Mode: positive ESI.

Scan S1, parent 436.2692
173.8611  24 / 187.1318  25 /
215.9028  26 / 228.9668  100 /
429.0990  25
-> Ion formula probably C24H38NO6+. Some main peaks are unassigned, so the spectrum may be mixed. Elutes at 374 s. CE 23.

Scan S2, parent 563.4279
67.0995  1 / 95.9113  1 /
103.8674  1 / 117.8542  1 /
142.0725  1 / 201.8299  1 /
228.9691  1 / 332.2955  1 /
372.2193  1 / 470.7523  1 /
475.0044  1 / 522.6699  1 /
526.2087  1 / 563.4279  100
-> Ion formula probably C32H60NaO6+. A better scan would help confirm this. Elutes at 376 s. CE 23.

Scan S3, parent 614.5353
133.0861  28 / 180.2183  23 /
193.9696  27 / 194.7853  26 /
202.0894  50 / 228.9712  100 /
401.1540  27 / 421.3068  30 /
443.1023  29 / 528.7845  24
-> Ion formula C36H72NO6+; adduct and structure open. A better scan would help confirm this. Some main peaks are unassigned, so the spectrum may be mixed. Elutes at 377 s. CE 23.

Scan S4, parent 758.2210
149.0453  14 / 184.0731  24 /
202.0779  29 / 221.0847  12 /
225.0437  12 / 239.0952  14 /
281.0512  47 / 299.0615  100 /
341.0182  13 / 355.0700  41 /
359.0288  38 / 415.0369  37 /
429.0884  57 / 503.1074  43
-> Unknown. Elutes at 374 s. CE 23.

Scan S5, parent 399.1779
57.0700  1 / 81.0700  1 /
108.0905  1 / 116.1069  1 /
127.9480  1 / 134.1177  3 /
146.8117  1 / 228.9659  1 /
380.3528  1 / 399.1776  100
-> Ion formula probably C21H28NaO6+. This ion alone may not settle the call. Elutes at 377 s. CE 23.

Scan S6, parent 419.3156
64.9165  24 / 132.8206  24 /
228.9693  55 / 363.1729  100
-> Ion formula C26H43O4+; adduct and structure open. A better scan would help confirm this. Some main peaks are unassigned, so the spectrum may be mixed. Elutes at 378 s. CE 23.

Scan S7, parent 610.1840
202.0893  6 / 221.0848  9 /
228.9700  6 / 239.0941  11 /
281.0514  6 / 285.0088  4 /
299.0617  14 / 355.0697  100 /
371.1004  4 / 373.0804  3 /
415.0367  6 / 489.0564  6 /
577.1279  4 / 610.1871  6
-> Likely siloxane background ion. (p = 0.95). Elutes at 377 s. CE 23.

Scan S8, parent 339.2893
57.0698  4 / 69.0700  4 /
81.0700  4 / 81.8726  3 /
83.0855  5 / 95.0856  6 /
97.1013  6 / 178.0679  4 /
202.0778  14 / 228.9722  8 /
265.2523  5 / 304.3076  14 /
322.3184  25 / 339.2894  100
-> Ion formula probably C21H39O3+. A better scan would help confirm this. The spectrum may be mixed. Elutes at 375 s. CE 23.

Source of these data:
Sample origin: Homo sapiens
Mass spectrometer: Thermo Orbitrap Exploris 240
Time: 24 hours post infection
Treatment: mock infection
Material: cultured fibroblast cells
Strain: HFF-hTERT fibroblasts
Run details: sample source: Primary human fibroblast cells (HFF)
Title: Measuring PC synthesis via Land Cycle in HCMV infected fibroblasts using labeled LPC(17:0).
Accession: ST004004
